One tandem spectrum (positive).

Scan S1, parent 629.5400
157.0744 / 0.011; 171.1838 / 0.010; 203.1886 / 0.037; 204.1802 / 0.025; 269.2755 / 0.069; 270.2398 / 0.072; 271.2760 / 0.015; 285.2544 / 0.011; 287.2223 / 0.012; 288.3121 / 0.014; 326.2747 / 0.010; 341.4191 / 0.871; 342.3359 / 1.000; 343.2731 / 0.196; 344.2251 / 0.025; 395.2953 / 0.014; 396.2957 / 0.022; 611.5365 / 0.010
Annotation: Ion formula probably C41H71O4+. The selected precursor is its M+2 isotope peak. Retention 16.9 min.

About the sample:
Instrument: LTQ Velos ETD
This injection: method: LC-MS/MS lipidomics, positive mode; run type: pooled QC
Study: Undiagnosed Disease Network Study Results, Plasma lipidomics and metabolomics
